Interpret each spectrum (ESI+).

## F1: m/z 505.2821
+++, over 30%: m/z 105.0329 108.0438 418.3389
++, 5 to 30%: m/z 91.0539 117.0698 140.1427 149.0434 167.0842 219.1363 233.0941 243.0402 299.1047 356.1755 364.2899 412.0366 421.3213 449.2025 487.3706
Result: By mass alone: 140.1427 C9H18N+, 117.0698 C9H9+, 91.0539 C7H7+. Elutes at 1211 s.

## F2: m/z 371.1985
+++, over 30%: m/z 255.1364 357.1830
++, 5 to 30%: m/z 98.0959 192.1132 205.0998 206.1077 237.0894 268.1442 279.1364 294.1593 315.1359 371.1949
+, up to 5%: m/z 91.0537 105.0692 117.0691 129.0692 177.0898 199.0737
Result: Tentative formulas, best first: C26H27O2+ (score 0.84, explains 93%). Assuming C26H27O2+: assigned ions: 357.1830 C25H25O2+, 315.1359 C22H19O2+, 279.1364 C19H19O2+, 255.1364 C17H19O2+, 237.0894 C16H13O2+, 205.0998 C16H13+. Elutes at 1212 s.

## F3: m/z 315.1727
+++, over 30%: m/z 117.0691 [C9H9+]
++, 5 to 30%: m/z 91.0537 [C7H7+] 105.0693 [C8H9+] 129.0690 [C10H9+] 197.0584 237.0892 297.1254
+, up to 5%: m/z 199.0740 219.0789
Result: Likely formula C23H22O ([M+H]+, ion C23H23O+). Elutes at 1209 s.
Possible structures for C23H22O [M+H]+ (probability): 1,2,5-triphenylpent-4-en-1-ol, OC(c1ccccc1)C(CC=Cc1ccccc1)c1ccccc1: 0.18 | 1,2,5-triphenylpentan-3-one, O=C(CCc1ccccc1)C(Cc1ccccc1)c1ccccc1: 0.04 | OC(CCC=Cc1ccccc1)(c1ccccc1)c1ccccc1 (in silico): 0.03 | none of these: 0.75

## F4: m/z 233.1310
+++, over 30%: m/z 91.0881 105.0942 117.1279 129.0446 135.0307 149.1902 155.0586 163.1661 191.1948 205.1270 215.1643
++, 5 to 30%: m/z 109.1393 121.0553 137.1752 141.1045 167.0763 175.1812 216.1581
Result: Ion formula C18H17+; adduct and structure open. This scan alone may not settle the call. Some main peaks are unassigned, so the spectrum may be mixed. Elutes at 1201 s.

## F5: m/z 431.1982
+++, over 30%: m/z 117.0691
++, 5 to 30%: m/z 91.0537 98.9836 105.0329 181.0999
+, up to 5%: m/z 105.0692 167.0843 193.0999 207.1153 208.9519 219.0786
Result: Tentative formulas, best first: C31H27O2+ (score 0.59, explains 85%). Assuming C31H27O2+: peaks explained: 181.0999 C14H13+, 167.0843 C13H11+, 117.0691 C9H9+, 105.0692 C8H9+, 105.0329 C7H5O+, 91.0537 C7H7+. Elutes at 1199 s.

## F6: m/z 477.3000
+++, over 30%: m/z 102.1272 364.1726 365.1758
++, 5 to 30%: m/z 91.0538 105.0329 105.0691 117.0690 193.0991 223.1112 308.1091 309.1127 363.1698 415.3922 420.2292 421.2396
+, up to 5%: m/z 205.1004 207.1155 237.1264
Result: By mass alone: 117.0690 C9H9+, 105.0691 C8H9+, 102.1272 C6H16N+, 91.0538 C7H7+. Commonly read as 91.0538 (benzyl or tropylium), though other structures fit. Elutes at 1194 s.

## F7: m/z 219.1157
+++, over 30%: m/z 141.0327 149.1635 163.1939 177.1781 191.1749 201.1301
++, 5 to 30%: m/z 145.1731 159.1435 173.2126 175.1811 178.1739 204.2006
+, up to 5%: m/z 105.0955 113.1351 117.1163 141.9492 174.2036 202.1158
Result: Tentative composition C17H15+. Another ion of the same compound would help confirm this. Some main peaks are unassigned, so the spectrum may be mixed. Elutes at 1197 s.

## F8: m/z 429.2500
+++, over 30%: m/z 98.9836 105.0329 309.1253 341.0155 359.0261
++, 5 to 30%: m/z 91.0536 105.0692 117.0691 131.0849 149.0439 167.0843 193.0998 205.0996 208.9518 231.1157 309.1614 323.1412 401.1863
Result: Probably not a sample metabolite as such: magnesium adduct ion, MgC15H39N3O9+. Elutes at 1200 s.

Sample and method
Organism or sample type: Homo sapiens
MS platform: LTQ Orbitrap Velos
Preparation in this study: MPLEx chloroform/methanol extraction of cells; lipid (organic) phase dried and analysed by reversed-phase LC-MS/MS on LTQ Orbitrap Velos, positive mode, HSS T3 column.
Time: 48 h
Extract: MPLEx chloroform/methanol, lipid phase
Treatment: icMERS-CoV infection
Material: primary human airway epithelial cells
Method: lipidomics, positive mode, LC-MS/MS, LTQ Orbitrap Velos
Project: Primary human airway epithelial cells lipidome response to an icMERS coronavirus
